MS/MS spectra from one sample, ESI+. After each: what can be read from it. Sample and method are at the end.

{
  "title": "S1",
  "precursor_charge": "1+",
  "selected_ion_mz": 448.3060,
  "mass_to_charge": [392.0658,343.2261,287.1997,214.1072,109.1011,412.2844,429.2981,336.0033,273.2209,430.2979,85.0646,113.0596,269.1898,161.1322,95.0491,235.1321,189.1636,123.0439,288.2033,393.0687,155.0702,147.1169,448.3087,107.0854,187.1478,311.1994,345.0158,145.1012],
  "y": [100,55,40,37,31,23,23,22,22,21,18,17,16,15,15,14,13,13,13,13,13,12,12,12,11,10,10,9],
  "annotation": ["","C22H31O3+","C19H27O2+","C10H16NO4+","C8H13+","C26H38NO3+ (2 H2O lost)","","","C19H29O+","","C5H9O+","C6H9O2+","C19H25O+","C12H17+","C6H7O+","C14H19O3+","C14H21+","C7H7O2+","","","C8H11O3+","C11H15+","C26H42NO5+ precursor","C8H11+","C14H19+","","","C11H13+"]
}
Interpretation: The ion is C26H42NO5+. Class: Prenol lipids. Retention time: 391 s.

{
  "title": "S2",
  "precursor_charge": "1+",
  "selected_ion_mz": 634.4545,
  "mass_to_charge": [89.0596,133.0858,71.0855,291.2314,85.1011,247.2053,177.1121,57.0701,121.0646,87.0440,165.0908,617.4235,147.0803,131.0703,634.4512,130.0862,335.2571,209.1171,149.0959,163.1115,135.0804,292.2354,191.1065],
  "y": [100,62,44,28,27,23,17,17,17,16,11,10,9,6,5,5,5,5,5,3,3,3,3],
  "annotation": ["C4H9O2+","C6H13O3+","C5H11+","C19H31O2+","C6H13+","C17H27O+","C8H17O4+","C4H9+","C8H9O+","C4H7O2+","C10H13O2+","C33H61O10+ (NH3 lost)","C10H11O+","C6H11O3+","C33H64NO10+ precursor","","C21H35O3+","C12H17O3+","C10H13O+","","","",""]
}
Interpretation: Tentatively Nonoxynol-9, CCCCCCCCCc1ccc(OCCOCCOCCOCCOCCOCCOCCOCCOCCO)cc1 (C33H60O10, [M+NH4]+). Retention time: 421 s.
Chance of each structure for C33H60O10 [M+NH4]+: Nonoxynol-9, CCCCCCCCCc1ccc(OCCOCCOCCOCCOCCOCCOCCOCCOCCO)cc1 (0.54); CCCCCCC(C)(C)c1ccc(OCCOCCOCCOCCOCCOCCOCCOCCOCCO)cc1 (0.08); CCC(C)CC(C)(CC)c1ccc(OCCOCCOCCOCCOCCOCCOCCOCCOCCO)cc1 (0.06); CCC(C)CCC(CC)c1ccc(OCCOCCOCCOCCOCCOCCOCCOCCOCCO)cc1 (0.06); something else (0.26)

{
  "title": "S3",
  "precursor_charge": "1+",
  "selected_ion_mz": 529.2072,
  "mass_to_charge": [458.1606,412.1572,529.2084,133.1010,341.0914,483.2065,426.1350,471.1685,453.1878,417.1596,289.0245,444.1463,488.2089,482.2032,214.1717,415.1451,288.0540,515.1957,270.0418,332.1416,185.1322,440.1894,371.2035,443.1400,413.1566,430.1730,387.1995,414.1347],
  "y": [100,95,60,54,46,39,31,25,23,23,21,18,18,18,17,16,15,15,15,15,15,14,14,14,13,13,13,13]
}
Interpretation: By mass alone: 133.1010 C10H13+. Retention time: 468 s.

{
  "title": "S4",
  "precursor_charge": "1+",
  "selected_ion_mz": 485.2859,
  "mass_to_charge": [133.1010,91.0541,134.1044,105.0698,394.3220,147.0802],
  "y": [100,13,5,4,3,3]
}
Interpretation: By mass alone: 133.1010 C10H13+, 91.0541 C7H7+. Tentative formulas, best first: C25H45N2O3S2+ (90% of fragment height); C24H41N2O8+ (86% of fragment height). Retention time: 468 s.

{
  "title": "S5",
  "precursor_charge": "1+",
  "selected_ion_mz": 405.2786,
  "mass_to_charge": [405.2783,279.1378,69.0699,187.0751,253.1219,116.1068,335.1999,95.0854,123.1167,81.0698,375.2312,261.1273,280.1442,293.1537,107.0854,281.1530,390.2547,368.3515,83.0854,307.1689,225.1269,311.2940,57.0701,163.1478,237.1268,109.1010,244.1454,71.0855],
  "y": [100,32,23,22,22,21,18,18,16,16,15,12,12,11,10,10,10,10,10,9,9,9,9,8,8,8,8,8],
  "annotation": ["C28H37O2+ precursor","C19H19O2+","C5H9+","C12H11O2+","C17H17O2+","","C23H27O2+ (C5H10 lost)","C7H11+","C9H15+","C6H9+","C26H31O2+ (C2H6 lost)","C19H17O+","","C20H21O2+","C8H11+","C19H21O2+","C27H34O2+•","","C6H11+","C21H23O2+ (C7H14 lost)","C16H17O+","","C4H9+","C12H19+","C17H17O+","C8H13+","C16H20O2+•","C5H11+"]
}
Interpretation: Ion formula probably C28H37O2+. Retention time: 484 s.

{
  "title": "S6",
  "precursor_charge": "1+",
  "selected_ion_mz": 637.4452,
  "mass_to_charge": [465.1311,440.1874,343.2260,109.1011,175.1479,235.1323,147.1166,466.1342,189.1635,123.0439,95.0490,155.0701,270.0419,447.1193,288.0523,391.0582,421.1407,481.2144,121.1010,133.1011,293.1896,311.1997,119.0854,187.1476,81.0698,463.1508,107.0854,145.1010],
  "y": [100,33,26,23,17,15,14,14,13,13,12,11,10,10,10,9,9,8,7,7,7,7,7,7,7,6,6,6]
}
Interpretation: Ion formula probably C40H61O6+. Retention time: 487 s.

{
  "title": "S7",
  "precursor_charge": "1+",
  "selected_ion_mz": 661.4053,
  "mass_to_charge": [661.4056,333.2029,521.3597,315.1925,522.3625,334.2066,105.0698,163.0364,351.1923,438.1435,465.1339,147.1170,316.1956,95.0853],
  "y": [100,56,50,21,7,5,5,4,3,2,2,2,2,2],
  "annotation": ["C39H58NaO7+ precursor","C18H30NaO4+","C32H50NaO4+","C18H28NaO3+","","","C8H9+","C7H8NaO3+","C21H28NaO3+","","","","",""]
}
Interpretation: C39H58NaO7+; most likely C39H58O7 as [M+Na]+. No structure assigned. Retention time: 500 s.

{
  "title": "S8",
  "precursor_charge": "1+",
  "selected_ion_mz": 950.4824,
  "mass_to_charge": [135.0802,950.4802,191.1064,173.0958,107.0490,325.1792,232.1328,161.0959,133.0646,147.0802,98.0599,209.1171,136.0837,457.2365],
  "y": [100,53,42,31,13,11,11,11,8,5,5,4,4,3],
  "annotation": ["C9H11O+","C59H68NO10+ precursor","C12H15O2+","C12H13O+","C7H7O+","C21H25O3+","C14H18NO2+","C11H13O+","C9H9O+","C10H11O+","C5H8NO+","","",""]
}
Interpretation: Ion formula probably C59H68NO10+. Another ion of the same compound would help confirm this. Retention time: 501 s.

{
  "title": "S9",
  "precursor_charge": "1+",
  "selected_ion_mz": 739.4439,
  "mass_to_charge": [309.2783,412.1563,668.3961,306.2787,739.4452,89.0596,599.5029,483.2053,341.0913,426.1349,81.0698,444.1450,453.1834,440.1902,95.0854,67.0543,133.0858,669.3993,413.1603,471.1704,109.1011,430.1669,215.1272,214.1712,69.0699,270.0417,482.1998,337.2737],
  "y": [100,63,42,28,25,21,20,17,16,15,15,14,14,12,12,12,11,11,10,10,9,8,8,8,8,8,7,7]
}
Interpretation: By mass alone: 133.0858 C6H13O3+, 109.1011 C8H13+, 95.0854 C7H11+, 89.0596 C4H9O2+, 81.0698 C6H9+, 69.0699 C5H9+, 67.0543 C5H7+. Commonly read as 89.0596 (polyethylene glycol unit), though other structures fit. Retention time: 503 s.

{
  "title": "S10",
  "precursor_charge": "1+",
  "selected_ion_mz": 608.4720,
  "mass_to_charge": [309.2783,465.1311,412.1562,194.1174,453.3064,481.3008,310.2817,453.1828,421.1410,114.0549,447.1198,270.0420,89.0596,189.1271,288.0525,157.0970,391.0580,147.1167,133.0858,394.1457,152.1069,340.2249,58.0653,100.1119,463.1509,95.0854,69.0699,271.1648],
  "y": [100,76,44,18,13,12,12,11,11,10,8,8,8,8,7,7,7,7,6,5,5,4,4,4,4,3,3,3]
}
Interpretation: C32H66NO9+; most likely C32H62O9 as [M+NH4]+. No structure assigned. Some main peaks are unassigned, so the spectrum may be mixed. Retention time: 510 s.

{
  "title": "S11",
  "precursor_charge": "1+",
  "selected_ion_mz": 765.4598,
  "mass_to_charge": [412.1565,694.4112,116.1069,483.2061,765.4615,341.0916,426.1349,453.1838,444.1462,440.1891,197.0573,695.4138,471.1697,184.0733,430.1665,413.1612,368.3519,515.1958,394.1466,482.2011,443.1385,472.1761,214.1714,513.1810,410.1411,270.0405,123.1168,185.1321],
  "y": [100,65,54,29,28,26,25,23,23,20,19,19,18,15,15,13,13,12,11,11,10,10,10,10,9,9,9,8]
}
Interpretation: By mass alone: 123.1168 C9H15+, 116.1069 C6H14NO+. Retention time: 512 s.

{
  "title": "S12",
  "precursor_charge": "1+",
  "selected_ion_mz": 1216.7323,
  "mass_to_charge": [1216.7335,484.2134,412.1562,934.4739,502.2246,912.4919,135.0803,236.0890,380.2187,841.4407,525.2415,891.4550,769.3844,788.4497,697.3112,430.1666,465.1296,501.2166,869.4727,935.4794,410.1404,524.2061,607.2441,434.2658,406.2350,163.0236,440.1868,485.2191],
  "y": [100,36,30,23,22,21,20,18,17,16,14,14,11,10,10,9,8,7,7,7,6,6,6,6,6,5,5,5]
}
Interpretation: By mass alone: 135.0803 C9H11O+. Retention time: 515 s.

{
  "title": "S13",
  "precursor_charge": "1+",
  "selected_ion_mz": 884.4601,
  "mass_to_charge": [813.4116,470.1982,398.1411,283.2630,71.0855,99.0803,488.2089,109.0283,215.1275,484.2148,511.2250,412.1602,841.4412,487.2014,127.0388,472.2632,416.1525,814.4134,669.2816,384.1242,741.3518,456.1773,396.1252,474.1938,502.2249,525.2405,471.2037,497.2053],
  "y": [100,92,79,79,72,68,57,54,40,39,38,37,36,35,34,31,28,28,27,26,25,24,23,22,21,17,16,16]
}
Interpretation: By mass alone: 127.0388 C6H7O3+, 109.0283 C6H5O2+, 99.0803 C6H11O+, 71.0855 C5H11+. Retention time: 525 s.

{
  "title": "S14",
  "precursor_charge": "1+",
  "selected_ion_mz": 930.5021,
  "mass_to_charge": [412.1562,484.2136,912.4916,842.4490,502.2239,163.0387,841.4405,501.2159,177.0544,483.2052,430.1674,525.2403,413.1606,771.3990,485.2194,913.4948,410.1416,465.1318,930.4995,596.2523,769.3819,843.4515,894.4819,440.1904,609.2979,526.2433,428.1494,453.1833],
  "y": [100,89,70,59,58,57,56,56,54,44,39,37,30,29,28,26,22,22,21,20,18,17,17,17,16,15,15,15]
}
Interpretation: Losses from the precursor: H2O to 912.4916, 2 H2O to 894.4819. Retention time: 534 s.

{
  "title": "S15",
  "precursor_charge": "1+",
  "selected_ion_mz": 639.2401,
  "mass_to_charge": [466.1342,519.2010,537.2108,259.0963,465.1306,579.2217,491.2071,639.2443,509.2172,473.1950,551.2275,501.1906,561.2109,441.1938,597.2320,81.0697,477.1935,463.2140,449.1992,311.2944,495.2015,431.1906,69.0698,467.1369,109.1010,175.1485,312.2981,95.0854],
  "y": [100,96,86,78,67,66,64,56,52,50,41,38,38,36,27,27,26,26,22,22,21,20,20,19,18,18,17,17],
  "annotation": ["","C30H31O8+","C30H33O9+","C15H15O4+","","C32H35O10+ (C2H4O2 lost)","C29H31O7+","C34H39O12+ precursor","C29H33O8+","C29H29O6+","C31H35O9+ (C3H4O3 lost)","C30H29O7+","C32H33O9+ (C2H6O3 lost)","","C32H37O11+ (C2H2O lost)","C6H9+","","","","","C28H31O8+","C20H31O10+","C5H9+","","C8H13+","C13H19+","","C7H11+"]
}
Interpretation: Tentatively CC(=O)OC1(C)C(=O)C2=COC3(C=C2C(=C2C(=O)C(C)(OC(C)=O)C(=O)C4=COC5(CCCC(C)O5)CC42)C1=O)CCCC(C)O3 (C34H38O12, [M+H]+). Retention time: 545 s.
Chance of each structure for C34H38O12 [M+H]+: CC(=O)OC1(C)C(=O)C2=COC3(C=C2C(=C2C(=O)C(C)(OC(C)=O)C(=O)C4=COC5(CCCC(C)O5)CC42)C1=O)CCCC(C)O3 (0.57); Cochliodone H, CC(=O)OC1(C)C(=O)C2=COC(CCCC(C)O)=CC2=C(C2=C3CC4(CCCC(C)O4)OC=C3C(=O)C(C)(OC(C)=O)C2=O)C1=O (0.04); something else (0.39)

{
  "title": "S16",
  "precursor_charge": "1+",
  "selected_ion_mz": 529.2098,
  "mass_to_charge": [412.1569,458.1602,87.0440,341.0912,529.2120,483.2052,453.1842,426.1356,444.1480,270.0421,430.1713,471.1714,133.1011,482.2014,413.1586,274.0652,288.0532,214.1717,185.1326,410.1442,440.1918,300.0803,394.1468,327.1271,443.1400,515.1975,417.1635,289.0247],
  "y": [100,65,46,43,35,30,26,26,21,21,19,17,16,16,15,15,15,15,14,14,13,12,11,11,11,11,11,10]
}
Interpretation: Losses from the precursor: CH2O2 to 483.2052. By mass alone: 133.1011 C10H13+, 87.0440 C4H7O2+. Retention time: 546 s.

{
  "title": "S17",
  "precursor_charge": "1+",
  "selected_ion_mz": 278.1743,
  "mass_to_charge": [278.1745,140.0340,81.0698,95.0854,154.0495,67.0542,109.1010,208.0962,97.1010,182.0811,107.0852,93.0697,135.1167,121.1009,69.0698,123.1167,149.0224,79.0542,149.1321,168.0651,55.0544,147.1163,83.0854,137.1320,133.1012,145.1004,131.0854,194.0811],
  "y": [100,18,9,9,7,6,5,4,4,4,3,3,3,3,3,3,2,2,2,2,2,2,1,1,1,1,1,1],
  "annotation": ["C16H24NO3+ precursor","C6H6NO3+","C6H9+","C7H11+","C7H8NO3+","C5H7+","C8H13+","C11H14NO3+ (C5H10 lost)","C7H13+","C9H12NO3+ (C7H12 lost)","C8H11+","C7H9+","C10H15+","","C5H9+","C9H15+","C8H5O3+","C6H7+","C11H17+","C8H10NO3+","C4H7+","C11H15+","C6H11+","C10H17+","C10H13+","C11H13+","C10H11+","C10H12NO3+ (C6H12 lost)"]
}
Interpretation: C16H24NO3+; most likely C16H23NO3 as [M+H]+. No structure assigned. Retention time: 610 s.
Chance of each structure for C16H23NO3 [M+H]+: Cordypyridone B, C=CC1(C)CC(C)CC(C)C1c1c(O)ccn(O)c1=O (0.33); CC1CC(C)C2c3c(ccn(O)c3=O)OC(C)C2(C)C1 (0.16); C=CCC1CC(C)CC(C)C1c1c(O)ccn(O)c1=O (0.12); Hypocrellutin A, CC1CC(C)C2c3c(ccn(O)c3=O)OC(C)(C1)C2C (0.10); something else (0.29)

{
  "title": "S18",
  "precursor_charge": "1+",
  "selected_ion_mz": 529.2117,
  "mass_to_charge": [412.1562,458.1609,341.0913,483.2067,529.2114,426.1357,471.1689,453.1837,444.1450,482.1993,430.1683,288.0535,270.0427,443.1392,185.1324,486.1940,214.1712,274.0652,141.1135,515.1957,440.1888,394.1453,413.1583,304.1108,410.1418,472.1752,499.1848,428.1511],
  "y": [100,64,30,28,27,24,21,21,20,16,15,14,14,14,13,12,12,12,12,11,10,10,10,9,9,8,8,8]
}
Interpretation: Losses from the precursor: CH2O2 to 483.2067. Tentative formulas, best first: C34H29N2O4+ (96% of fragment height). If right, neutral C34H28N2O4, [M+H]+. If C34H29N2O4+: main product ions: 515.1957 C33H27N2O4+, 483.2067 C33H27N2O2+, 471.1689 C31H23N2O3+, 453.1837 C33H25O2+, 443.1392 C29H19N2O3+, 341.0913 C21H13N2O3+, 304.1108 C23H14N+, 185.1324 C14H17+. Retention time: 729 s.

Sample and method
Organism: Alternaria
Instrument: Q Exactive
This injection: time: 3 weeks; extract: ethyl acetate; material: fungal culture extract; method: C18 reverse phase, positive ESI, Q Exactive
Title: Chemical and Genetic Fungal Diversity
